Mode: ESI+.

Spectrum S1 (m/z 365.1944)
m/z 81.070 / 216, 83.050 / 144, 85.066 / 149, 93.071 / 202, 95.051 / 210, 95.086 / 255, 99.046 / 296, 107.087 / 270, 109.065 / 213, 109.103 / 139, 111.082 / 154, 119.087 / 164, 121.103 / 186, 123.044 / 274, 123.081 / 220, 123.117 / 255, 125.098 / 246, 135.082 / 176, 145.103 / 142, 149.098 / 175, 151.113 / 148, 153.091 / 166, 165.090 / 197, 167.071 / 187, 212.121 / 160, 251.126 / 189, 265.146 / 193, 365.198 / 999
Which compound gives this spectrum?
Best ion formula, uncertain: C20H29O6+. A better scan would help confirm this. Observed at 3.9 min.

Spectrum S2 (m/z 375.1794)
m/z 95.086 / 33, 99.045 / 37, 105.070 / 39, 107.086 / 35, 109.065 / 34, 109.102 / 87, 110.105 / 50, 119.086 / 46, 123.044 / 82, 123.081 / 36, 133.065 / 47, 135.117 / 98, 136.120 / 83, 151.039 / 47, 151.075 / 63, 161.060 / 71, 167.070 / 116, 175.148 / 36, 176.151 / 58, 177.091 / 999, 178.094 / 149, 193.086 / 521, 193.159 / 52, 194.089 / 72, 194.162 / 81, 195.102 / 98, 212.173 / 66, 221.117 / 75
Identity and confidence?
C21H27O6+; most likely C21H26O6 as [M+H]+. No structure assigned. Observed at 2.7 min.
Peak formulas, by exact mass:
- 109.102 C8H13+
- 119.086 C9H11+
- 123.044 C7H7O2+
- 133.065 C9H9O+
- 135.117 C10H15+
- 151.039 C8H7O3+
- 151.075 C9H11O2+
- 161.060 C10H9O2+
- 167.070 C9H11O3+
- 177.091 C11H13O2+ (C10H14O4 lost)
- 193.086 C11H13O3+ (C10H14O3 lost)
- 193.159 C13H21O+ (C8H6O5 lost)
- 195.102 C11H15O3+ (C10H12O3 lost)
- 221.117 C13H17O3+ (C8H10O3 lost)
Ranked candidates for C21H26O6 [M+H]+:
- Hexahydrocurcumin, COc1cc(CCC(=O)CC(O)CCc2ccc(O)c(OC)c2)ccc1O, p=5%
- CC=Cc1cc(OC)c(O)c(C(CO)Cc2cc(OC)c(O)c(OC)c2)c1, p=4%
- COc1cc(C2Oc3c(OC)cc(CCCO)cc3C2C)cc(OC)c1O (in silico), p=4%
- other, p=87%

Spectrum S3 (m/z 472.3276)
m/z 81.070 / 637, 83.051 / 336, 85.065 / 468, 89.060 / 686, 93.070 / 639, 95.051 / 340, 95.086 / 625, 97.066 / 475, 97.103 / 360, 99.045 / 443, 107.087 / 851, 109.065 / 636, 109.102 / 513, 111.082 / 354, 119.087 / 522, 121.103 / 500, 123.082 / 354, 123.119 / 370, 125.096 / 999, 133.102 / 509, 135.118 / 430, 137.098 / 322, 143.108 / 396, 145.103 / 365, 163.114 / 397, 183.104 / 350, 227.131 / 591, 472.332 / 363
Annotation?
Best ion formula, uncertain: C25H46NO7+. A better scan would help confirm this. Much of the strong signal is not assigned to this ion. Observed at 4.5 min.

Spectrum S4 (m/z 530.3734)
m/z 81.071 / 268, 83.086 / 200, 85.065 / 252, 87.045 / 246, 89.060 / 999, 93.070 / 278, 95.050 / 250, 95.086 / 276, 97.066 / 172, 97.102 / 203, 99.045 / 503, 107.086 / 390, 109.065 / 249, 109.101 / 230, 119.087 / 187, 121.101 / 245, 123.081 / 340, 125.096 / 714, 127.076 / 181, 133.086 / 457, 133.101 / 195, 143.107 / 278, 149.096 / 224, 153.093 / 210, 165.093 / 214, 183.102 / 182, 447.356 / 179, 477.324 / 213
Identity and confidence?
By mass alone: 143.107 C8H15O2+, 133.101 C10H13+, 133.086 C6H13O3+, 127.076 C7H11O2+, 109.101 C8H13+, 109.065 C7H9O+, 107.086 C8H11+, 99.045 C5H7O2+, 97.102 C7H13+, 95.086 C7H11+, 95.050 C6H7O+, 93.070 C7H9+, 89.060 C4H9O2+, 87.045 C4H7O2+, 85.065 C5H9O+, 83.086 C6H11+, 81.071 C6H9+. Often a marker: 133.086 (polyethylene glycol unit), 89.060 (polyethylene glycol unit); isomers are possible. Observed at 4.4 min.

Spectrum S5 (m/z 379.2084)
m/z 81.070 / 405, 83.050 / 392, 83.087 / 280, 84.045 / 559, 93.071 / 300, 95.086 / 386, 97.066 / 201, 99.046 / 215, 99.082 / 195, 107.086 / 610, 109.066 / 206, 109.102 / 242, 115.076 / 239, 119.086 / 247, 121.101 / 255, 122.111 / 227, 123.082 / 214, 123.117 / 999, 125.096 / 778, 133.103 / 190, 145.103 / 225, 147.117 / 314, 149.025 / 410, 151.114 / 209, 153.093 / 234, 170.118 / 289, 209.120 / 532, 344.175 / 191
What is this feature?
Tentative formulas, best first: C17H35N2O3S2+ 0.12. By mass alone: 170.118 C9H16NO2+, 147.117 C11H15+, 123.117 C9H15+, 119.086 C9H11+, 115.076 C6H11O2+, 109.102 C8H13+, 107.086 C8H11+, 95.086 C7H11+, 84.045 C4H6NO+, 81.070 C6H9+. Often a marker: 84.045 (glutamate or glutamine fragment); isomers are possible. Observed at 4.4 min.

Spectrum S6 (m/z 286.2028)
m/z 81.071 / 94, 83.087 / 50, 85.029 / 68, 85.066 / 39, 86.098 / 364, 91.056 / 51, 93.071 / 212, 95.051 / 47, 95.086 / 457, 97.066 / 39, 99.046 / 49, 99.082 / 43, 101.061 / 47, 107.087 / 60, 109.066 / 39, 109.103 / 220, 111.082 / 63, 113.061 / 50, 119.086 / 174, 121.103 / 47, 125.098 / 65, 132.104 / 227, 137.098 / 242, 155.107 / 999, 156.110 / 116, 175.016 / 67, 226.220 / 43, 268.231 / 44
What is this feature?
By mass alone: 155.107 C9H15O2+, 95.086 C7H11+, 85.029 C4H5O2+. Observed at 4.2 min.

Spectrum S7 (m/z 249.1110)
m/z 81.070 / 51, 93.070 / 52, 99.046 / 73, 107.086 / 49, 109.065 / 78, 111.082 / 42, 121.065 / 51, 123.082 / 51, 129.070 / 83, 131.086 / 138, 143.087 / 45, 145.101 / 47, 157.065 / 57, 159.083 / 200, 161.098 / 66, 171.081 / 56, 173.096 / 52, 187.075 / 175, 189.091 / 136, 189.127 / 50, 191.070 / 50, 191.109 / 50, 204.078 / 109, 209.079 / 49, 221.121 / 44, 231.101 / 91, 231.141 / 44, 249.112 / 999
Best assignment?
Composition C14H17O4+; not identified further. Observed at 2.1 min.
Peak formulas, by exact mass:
- 81.070 C6H9+ (C8H8O4 lost)
- 93.070 C7H9+ (C7H8O4 lost)
- 107.086 C8H11+ (C6H6O4 lost)
- 109.065 C7H9O+ (C7H8O3 lost)
- 121.065 C8H9O+ (C6H8O3 lost)
- 129.070 C10H9+ (C4H8O4 lost)
- 131.086 C10H11+ (C4H6O4 lost)
- 145.101 C11H13+ (C3H4O4 lost)
- 157.065 C11H9O+ (C3H8O3 lost)
- 171.081 C12H11O+ (C2H6O3 lost)
- 173.096 C12H13O+ (C2H4O3 lost)
- 187.075 C12H11O2+ (C2H6O2 lost)
- 189.091 C12H13O2+ (C2H4O2 lost)
- 191.070 C11H11O3+ (C3H6O lost)
- 204.078 C12H12O3+•
- 231.101 C14H15O3+ (H2O lost)
- 249.112 precursor

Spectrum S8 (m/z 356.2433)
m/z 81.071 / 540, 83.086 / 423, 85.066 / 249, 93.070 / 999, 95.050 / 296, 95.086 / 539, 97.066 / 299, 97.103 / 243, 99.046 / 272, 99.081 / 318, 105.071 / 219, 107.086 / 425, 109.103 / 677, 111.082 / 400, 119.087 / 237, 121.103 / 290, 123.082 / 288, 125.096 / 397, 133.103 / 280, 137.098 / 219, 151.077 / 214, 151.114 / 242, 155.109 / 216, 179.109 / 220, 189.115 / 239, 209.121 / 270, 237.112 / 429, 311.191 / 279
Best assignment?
Best ion formula, uncertain: C19H34NO5+. Observed at 4.6 min.

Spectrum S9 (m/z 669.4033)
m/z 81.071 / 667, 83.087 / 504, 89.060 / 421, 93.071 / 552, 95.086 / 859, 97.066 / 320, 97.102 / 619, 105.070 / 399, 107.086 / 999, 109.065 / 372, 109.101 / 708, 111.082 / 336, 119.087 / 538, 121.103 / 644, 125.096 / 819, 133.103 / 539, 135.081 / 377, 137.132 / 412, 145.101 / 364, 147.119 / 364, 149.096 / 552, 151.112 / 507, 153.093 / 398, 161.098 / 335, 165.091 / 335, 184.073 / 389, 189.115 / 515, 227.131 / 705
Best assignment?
By mass alone: 151.112 C10H15O+, 149.096 C10H13O+, 145.101 C11H13+, 137.132 C10H17+, 109.101 C8H13+, 109.065 C7H9O+, 107.086 C8H11+, 105.070 C8H9+, 97.102 C7H13+, 95.086 C7H11+, 89.060 C4H9O2+, 81.071 C6H9+. Often a marker: 89.060 (polyethylene glycol unit); isomers are possible. Observed at 5.2 min.

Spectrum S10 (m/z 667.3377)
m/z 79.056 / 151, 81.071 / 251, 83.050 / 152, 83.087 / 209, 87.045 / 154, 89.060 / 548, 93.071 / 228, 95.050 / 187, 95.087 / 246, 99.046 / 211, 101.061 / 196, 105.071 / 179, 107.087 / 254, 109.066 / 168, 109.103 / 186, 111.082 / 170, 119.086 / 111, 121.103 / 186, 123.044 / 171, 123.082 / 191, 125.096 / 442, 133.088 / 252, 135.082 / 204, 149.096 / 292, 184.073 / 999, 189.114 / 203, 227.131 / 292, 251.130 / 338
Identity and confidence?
By mass alone: 149.096 C10H13O+, 119.086 C9H11+, 89.060 C4H9O2+. Often a marker: 89.060 (polyethylene glycol unit); isomers are possible. Observed at 4.6 min.

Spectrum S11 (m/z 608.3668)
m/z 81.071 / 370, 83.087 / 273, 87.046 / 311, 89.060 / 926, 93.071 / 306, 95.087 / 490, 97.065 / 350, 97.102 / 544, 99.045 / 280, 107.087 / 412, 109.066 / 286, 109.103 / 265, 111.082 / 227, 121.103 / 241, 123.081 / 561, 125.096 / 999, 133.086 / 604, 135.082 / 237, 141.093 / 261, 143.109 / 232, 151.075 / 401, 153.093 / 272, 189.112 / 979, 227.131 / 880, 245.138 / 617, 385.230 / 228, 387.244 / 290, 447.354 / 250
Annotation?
By mass alone: 133.086 C6H13O3+, 97.102 C7H13+, 97.065 C6H9O+, 89.060 C4H9O2+. Often a marker: 133.086 (polyethylene glycol unit), 89.060 (polyethylene glycol unit); isomers are possible. Observed at 4.3 min.

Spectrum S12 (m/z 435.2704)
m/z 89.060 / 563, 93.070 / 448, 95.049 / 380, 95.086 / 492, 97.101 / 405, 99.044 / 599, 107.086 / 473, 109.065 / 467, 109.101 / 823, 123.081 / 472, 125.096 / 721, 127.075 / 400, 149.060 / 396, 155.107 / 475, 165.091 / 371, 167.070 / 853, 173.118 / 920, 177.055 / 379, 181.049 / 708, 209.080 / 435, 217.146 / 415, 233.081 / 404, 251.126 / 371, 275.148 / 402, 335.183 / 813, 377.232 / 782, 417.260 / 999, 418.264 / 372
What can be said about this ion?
Tentative formulas, best first: C20H39N2O8+ 0.64. If right, neutral C20H38N2O8, [M+H]+. Under C20H39N2O8+: fragment formulas: 417.260 C20H37N2O7+, 335.183 C14H27N2O7+, 233.081 C13H13O4+, 181.049 C9H9O4+, 177.055 C10H9O3+, 173.118 C9H17O3+, 167.070 C9H11O3+, 165.091 C10H13O2+, 155.107 C9H15O2+, 149.060 C9H9O2+, 127.075 C7H11O2+, 109.101 C8H13+, 109.065 C7H9O+, 107.086 C8H11+, 99.044 C5H7O2+, 97.101 C7H13+, 95.086 C7H11+, 95.049 C6H7O+, 93.070 C7H9+, 89.060 C4H9O2+. Neutral losses: H2O to 417.260. Observed at 3.6 min.

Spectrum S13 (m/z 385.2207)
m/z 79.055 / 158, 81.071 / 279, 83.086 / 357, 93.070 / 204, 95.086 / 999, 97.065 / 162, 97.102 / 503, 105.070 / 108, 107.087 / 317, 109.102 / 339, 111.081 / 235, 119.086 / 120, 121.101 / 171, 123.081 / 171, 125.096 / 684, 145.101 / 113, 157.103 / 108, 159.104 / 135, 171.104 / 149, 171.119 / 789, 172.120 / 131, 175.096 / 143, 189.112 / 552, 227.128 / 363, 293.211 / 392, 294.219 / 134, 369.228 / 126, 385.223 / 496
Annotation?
Best ion formula, uncertain: C20H33O7+. A better scan would help confirm this. Observed at 4.9 min.
Peak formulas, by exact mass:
- 79.055 C6H7+
- 81.071 C6H9+
- 83.086 C6H11+
- 93.070 C7H9+
- 95.086 C7H11+
- 97.065 C6H9O+
- 97.102 C7H13+
- 105.070 C8H9+
- 109.102 C8H13+
- 111.081 C7H11O+
- 119.086 C9H11+
- 145.101 C11H13+
- 175.096 C8H15O4+
- 189.112 C9H17O4+ (C11H16O3 lost)
- 227.128 C12H19O4+ (C8H14O3 lost)
- 293.211 C18H29O3+ (C2H4O4 lost)
- 294.219 C18H30O3+•
- 385.223 precursor

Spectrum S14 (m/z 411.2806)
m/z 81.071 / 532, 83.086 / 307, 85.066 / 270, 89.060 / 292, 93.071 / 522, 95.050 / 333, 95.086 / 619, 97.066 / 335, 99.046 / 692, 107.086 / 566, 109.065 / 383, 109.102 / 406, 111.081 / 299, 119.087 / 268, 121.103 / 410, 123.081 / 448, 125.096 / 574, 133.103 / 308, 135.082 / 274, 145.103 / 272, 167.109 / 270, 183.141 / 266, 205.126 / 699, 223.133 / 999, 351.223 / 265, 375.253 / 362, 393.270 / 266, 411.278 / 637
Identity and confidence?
Neutral losses: H2O to 393.270. By mass alone: 111.081 C7H11O+, 109.102 C8H13+, 109.065 C7H9O+, 107.086 C8H11+, 95.086 C7H11+, 95.050 C6H7O+, 89.060 C4H9O2+, 81.071 C6H9+. Often a marker: 89.060 (polyethylene glycol unit); isomers are possible. Observed at 4.6 min.

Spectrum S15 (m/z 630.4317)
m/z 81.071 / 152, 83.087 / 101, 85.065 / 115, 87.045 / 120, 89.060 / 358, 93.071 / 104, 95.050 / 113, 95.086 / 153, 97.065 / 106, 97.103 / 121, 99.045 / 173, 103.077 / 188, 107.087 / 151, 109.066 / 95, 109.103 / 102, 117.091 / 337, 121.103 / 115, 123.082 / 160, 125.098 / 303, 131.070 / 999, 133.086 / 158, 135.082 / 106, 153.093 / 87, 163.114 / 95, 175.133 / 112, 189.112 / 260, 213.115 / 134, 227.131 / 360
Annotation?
By mass alone: 133.086 C6H13O3+, 131.070 C6H11O3+, 117.091 C6H13O2+, 99.045 C5H7O2+, 97.065 C6H9O+, 95.086 C7H11+, 95.050 C6H7O+, 89.060 C4H9O2+, 87.045 C4H7O2+, 85.065 C5H9O+, 81.071 C6H9+. Often a marker: 133.086 (polyethylene glycol unit), 89.060 (polyethylene glycol unit); isomers are possible. Observed at 4.6 min.

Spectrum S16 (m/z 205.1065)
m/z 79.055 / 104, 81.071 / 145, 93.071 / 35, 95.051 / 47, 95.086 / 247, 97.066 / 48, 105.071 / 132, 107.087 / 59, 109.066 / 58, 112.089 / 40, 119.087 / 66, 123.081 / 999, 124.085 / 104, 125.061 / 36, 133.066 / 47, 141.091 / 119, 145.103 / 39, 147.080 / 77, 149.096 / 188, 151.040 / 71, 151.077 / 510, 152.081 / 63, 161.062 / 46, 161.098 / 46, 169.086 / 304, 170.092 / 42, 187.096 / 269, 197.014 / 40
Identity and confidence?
C9H17O5+; most likely C9H16O5 as [M+H]+. No structure assigned. A better scan would help confirm this. Observed at 1.6 min.
Peak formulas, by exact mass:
- 79.055 C6H7+ (C3H10O5 lost)
- 95.086 C7H11+ (C2H6O5 lost)
- 141.091 C8H13O2+ (CH2O2 + H2O lost)
- 169.086 C9H13O3+ (2 H2O lost)
- 187.096 C9H15O4+ (H2O lost)
Ranked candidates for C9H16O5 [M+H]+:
- 4-hydroxynonanedioic acid, O=C(O)CCCCC(O)CCC(=O)O, p=13%
- 3-hydroxynonanedioic acid, O=C(O)CCCCCC(O)CC(=O)O (in silico), p=7%
- 2-hydroxynonanedioic acid, O=C(O)CCCCCCC(O)C(=O)O, p=6%
- other, p=74%

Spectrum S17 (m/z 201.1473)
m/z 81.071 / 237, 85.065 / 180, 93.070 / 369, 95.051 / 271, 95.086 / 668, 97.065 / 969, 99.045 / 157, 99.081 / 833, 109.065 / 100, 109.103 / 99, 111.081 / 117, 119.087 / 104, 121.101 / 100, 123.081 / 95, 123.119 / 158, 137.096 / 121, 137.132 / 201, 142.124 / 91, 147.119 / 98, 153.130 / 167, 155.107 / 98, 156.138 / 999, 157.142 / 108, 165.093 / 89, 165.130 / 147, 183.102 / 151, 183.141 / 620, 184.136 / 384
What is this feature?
Neutral losses: CH2O2 + H2O to 137.132. By mass alone: 156.138 C9H18NO+, 155.107 C9H15O2+, 137.132 C10H17+, 111.081 C7H11O+, 99.081 C6H11O+, 99.045 C5H7O2+, 97.065 C6H9O+, 95.086 C7H11+, 85.065 C5H9O+. Observed at 2.0 min.

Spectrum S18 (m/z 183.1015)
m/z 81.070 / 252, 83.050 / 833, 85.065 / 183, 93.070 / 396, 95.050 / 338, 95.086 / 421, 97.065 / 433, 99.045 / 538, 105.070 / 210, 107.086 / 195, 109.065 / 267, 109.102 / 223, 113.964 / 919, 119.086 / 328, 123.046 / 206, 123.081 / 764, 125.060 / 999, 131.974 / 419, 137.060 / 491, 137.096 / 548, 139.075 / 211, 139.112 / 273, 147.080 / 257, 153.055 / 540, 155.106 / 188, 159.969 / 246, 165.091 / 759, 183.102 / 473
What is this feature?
C10H15O3+; most likely C10H14O3 as [M+H]+. No structure assigned. Observed at 2.1 min.
Peak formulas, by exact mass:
- 81.070 C6H9+ (C4H6O3 lost)
- 83.050 C5H7O+ (C5H8O2 lost)
- 85.065 C5H9O+ (C5H6O2 lost)
- 93.070 C7H9+ (C3H6O3 lost)
- 95.050 C6H7O+ (C4H8O2 lost)
- 95.086 C7H11+ (C3H4O3 lost)
- 97.065 C6H9O+ (C4H6O2 lost)
- 99.045 C5H7O2+ (C5H8O lost)
- 105.070 C8H9+ (C2H6O3 lost)
- 107.086 C8H11+ (C2H4O3 lost)
- 109.065 C7H9O+ (C3H6O2 lost)
- 109.102 C8H13+ (C2H2O3 lost)
- 119.086 C9H11+ (CH2O2 + H2O lost)
- 125.060 C7H9O2+ (C3H6O lost)
- 137.060 C8H9O2+ (C2H6O lost)
- 137.096 C9H13O+ (CH2O2 lost)
- 139.075 C8H11O2+ (C2H4O lost)
- 139.112 C9H15O+ (CO2 lost)
- 147.080 C10H11O+ (2 H2O lost)
- 153.055 C8H9O3+ (C2H6 lost)
- 155.106 C9H15O2+ (CO lost)
- 165.091 C10H13O2+ (H2O lost)
- 183.102 precursor

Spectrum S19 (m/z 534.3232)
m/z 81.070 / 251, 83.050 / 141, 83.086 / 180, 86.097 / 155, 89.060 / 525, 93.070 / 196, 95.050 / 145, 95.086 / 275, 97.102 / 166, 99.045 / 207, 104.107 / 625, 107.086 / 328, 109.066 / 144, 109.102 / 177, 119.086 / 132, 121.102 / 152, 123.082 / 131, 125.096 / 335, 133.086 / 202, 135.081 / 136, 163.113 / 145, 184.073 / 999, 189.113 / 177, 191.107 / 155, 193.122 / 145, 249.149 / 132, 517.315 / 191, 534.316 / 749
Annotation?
By mass alone: 119.086 C9H11+, 107.086 C8H11+, 104.107 C5H14NO+, 99.045 C5H7O2+, 95.086 C7H11+, 93.070 C7H9+, 89.060 C4H9O2+, 83.086 C6H11+, 81.070 C6H9+. Often a marker: 104.107 (choline), 89.060 (polyethylene glycol unit); isomers are possible. Observed at 4.6 min.

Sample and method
Source given for the study: environmental samples
Mass spectrometer: Q Exactive
Preparation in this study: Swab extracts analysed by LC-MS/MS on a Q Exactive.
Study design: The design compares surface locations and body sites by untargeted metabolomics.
Area: driver
Material: car surface swab
Project: MS Human habitat Group 3
MassIVE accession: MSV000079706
